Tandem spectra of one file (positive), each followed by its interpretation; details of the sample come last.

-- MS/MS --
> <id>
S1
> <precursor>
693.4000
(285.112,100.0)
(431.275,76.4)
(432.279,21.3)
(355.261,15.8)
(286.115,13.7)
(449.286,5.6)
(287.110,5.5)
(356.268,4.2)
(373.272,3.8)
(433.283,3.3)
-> No annotation. tR 297 s.

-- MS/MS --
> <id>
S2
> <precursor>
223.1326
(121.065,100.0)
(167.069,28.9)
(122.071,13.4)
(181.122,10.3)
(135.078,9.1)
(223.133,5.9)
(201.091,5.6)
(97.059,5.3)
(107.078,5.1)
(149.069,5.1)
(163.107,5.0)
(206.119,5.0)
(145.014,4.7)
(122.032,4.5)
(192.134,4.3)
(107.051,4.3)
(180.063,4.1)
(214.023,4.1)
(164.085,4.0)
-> Precursor loses C2H2O to 181.122, C4H8 to 167.069. Tentative composition C13H19O3+. Another ion of the same compound would help confirm this. Estimated probability 0.78. tR 204 s.

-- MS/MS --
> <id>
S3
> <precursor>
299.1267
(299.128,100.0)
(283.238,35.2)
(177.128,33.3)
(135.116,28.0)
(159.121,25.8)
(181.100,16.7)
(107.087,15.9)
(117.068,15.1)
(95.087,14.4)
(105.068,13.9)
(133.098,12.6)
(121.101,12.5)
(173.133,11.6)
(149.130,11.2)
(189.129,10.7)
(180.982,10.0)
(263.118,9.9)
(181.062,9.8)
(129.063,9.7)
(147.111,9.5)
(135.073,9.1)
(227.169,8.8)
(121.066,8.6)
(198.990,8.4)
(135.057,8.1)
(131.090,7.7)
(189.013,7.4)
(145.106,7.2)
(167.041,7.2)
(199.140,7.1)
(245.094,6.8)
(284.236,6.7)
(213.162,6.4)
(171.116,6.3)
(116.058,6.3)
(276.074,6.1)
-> Precursor loses 3 H2O to 245.094. Low-mass fragments fit 147.111 C6H15N2O2+, 107.087 C8H11+, 95.087 C7H11+. tR 334 s.

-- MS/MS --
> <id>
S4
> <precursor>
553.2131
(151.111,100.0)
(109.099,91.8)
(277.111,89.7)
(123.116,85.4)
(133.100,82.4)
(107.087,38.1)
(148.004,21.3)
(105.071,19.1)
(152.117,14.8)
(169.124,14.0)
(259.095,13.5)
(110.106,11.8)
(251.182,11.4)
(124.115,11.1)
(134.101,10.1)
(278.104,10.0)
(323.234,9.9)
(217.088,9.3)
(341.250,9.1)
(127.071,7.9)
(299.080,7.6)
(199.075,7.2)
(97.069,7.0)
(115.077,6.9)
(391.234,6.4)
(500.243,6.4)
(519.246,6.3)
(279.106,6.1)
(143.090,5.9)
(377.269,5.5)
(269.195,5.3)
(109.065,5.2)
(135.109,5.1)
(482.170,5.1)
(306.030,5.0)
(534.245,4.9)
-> The ion at 277.111 would be the monomer if this is a proton-bound dimer. Low-mass fragments fit 115.077 C6H11O2+, 107.087 C8H11+. Candidate ion formulas, none certain: C28H33N4O6S+ 0.13; C27H34N2NaO9+ 0.13. tR 227 s.

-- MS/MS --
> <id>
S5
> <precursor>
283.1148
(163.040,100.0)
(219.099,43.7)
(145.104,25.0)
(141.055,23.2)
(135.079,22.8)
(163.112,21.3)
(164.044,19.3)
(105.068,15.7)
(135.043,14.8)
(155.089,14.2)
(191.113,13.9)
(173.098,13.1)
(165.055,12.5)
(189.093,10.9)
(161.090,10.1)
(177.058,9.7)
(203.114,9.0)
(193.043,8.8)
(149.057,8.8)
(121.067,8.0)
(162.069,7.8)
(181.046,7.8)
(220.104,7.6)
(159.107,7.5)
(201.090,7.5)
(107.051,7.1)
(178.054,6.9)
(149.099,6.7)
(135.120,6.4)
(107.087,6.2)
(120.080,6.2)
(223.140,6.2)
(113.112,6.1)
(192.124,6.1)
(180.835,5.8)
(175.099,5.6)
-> Precursor loses CH2O2 + H2O to 219.099. Low-mass fragments fit 161.090 C6H13N2O3+, 107.087 C8H11+. tR 201 s.

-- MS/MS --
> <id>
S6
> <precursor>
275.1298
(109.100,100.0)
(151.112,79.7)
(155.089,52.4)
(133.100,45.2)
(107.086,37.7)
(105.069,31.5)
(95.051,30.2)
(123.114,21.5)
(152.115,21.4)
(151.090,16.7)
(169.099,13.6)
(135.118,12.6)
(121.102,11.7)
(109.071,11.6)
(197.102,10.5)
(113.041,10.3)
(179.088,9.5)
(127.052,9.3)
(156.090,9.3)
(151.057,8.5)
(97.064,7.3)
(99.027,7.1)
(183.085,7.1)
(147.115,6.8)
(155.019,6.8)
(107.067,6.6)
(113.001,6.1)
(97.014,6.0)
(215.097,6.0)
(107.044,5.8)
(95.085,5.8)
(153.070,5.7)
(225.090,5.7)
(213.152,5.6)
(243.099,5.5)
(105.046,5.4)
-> Main product ions: 155.089 C9H15S+, 151.112 C10H15O+, 133.100 C10H13+, 109.100 C8H13+. Tentative composition C13H23O4S+. Estimated probability 0.56. tR 313 s.
Candidates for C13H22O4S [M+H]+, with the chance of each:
  CC(C)OS(=O)(=O)CC12CCC(CC1=O)C2(C)C 0.44
  something else 0.56

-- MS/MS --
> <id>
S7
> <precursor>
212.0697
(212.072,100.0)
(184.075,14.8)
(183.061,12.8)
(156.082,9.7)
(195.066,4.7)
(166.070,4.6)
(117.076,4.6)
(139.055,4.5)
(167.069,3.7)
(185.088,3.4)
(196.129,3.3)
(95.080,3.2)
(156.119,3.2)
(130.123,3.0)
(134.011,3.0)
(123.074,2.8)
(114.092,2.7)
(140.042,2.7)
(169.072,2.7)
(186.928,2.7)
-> Precursor loses CO to 184.075, H3PO4 to 114.092. tR 203 s.

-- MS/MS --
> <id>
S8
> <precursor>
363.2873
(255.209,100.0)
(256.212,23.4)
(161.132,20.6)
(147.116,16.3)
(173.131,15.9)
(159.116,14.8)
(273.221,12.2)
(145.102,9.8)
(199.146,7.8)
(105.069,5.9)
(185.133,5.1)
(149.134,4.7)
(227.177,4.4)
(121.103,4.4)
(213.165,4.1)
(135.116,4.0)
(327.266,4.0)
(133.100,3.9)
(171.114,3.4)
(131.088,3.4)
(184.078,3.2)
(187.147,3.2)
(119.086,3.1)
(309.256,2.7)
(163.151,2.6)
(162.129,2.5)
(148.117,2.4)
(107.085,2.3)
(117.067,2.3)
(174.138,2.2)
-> Fragment formulas: 273.221 C19H29O+, 173.131 C13H17+, 161.132 C12H17+, 159.116 C12H15+, 147.116 C11H15+, 145.102 C11H13+. Tentative composition C23H39O3+. Some main peaks are unassigned, so the spectrum may be mixed. tR 340 s.

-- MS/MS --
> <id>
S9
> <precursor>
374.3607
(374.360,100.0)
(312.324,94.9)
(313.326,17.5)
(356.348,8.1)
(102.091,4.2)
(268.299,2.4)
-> Likely 2-[hexadecyl-[2-(2-hydroxyethoxy)ethyl]amino]ethanol, CCCCCCCCCCCCCCCCN(CCO)CCOCCO or a close isomer (C22H47NO3, [M+H]+). Likely class: Organonitrogen compounds. Estimated probability 0.72. tR 341 s.
Candidates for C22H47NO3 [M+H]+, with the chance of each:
  2-[hexadecyl-[2-(2-hydroxyethoxy)ethyl]amino]ethanol, CCCCCCCCCCCCCCCCN(CCO)CCOCCO 0.72
  something else 0.28

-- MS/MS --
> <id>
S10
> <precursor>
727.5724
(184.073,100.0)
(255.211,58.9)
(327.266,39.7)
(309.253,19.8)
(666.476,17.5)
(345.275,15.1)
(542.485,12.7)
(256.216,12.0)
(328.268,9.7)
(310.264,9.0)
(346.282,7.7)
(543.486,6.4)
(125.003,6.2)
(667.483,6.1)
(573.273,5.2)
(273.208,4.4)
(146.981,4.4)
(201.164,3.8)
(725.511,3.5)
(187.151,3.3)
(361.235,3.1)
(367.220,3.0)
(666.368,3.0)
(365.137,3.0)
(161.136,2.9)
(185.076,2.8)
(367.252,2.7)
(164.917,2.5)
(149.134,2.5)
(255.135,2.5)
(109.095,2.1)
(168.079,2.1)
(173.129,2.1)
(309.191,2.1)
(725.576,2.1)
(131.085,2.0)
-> Fragment formulas: 255.211 C19H27+, 184.073 C5H15NO4P+. Ion C41H80N2O6P+, likely [M+H]+ of C41H79N2O6P; structure open. Likely class: Sphingolipids. Estimated probability 0.76. tR 331 s.

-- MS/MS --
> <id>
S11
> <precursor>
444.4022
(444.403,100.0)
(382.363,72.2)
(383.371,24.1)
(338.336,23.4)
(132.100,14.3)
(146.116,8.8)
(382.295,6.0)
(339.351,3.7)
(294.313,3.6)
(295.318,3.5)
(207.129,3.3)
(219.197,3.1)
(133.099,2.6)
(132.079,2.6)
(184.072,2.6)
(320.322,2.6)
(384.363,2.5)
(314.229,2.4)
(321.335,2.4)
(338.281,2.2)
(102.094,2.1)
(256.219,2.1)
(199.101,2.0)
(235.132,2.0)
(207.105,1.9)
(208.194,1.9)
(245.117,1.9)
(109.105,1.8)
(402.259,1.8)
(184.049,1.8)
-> Assigned ions: 382.363 C24H48NO2+, 132.100 C6H14NO2+. [M+H]+ of C26H53NO4; a weak lead is CCCCCCCCC=CCCCCCCCCN(CCOCCO)CCOCCO or something close to it. Likely class: Organonitrogen compounds. Estimated probability 0.64. tR 352 s.
Candidates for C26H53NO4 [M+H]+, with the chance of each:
  CCCCCCCCC=CCCCCCCCCN(CCOCCO)CCOCCO 0.64
  CCCCCCCCC=CCCCCCCCCN(C(C)OCCO)C(C)OCCO 0.05
  something else 0.31

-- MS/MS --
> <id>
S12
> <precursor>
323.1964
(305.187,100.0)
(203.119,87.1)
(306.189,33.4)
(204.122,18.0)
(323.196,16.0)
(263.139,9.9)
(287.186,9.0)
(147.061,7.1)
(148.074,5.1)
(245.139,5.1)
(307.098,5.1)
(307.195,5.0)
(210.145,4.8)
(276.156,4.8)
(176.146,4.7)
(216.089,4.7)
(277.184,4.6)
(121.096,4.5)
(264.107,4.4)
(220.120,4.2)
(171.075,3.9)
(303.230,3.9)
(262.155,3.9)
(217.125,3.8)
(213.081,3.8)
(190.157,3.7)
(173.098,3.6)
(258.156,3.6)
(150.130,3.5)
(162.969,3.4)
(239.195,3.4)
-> Precursor loses H2O to 305.187. Main product ions: 305.187 C17H25N2O3+, 203.119 C12H15N2O+. Tentative composition C17H27N2O4+. Estimated probability 0.50. tR 231 s.

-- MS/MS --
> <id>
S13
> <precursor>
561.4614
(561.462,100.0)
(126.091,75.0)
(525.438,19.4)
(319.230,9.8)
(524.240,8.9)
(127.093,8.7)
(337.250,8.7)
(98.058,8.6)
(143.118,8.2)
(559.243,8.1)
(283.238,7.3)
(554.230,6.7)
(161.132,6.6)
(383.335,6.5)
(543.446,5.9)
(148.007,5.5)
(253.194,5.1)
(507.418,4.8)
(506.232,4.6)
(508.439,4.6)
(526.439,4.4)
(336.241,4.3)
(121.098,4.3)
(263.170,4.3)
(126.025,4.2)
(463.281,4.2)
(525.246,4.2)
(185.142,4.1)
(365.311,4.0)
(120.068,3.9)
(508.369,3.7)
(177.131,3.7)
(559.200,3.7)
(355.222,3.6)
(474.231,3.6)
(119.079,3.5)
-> Precursor loses 2 H2O to 525.438. Fragments: 525.438 C34H57N2O2+, 126.091 C7H12NO+. Tentative composition C34H61N2O4+. Estimated probability 0.80. tR 261 s.

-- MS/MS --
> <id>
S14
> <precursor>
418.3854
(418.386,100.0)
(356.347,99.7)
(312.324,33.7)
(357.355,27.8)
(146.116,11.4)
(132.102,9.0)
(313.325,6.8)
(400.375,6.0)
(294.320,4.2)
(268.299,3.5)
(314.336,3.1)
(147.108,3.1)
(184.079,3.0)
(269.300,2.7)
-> Tentative composition C24H52NO4+. A better scan would help confirm this. tR 343 s.

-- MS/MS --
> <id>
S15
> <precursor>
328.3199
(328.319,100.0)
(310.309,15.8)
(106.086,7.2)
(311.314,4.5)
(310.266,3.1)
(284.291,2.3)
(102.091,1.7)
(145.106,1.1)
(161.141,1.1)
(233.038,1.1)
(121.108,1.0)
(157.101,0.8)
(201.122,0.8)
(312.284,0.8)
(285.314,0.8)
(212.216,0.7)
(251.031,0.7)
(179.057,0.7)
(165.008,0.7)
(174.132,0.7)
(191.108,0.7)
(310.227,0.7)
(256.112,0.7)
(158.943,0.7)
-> Precursor loses H2O to 310.309. Fragments: 310.309 C20H40NO+, 106.086 C4H12NO2+. Tentative composition C20H42NO2+. Estimated probability 0.76. tR 322 s.

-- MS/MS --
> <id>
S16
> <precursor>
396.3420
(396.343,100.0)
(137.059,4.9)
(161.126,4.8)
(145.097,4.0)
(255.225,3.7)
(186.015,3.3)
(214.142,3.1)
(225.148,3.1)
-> The ion is C22H47NNaO3+. Another ion of the same compound would help confirm this. tR 343 s.

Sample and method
Source given for the study: animalia
Acquired on: maXis
Preparation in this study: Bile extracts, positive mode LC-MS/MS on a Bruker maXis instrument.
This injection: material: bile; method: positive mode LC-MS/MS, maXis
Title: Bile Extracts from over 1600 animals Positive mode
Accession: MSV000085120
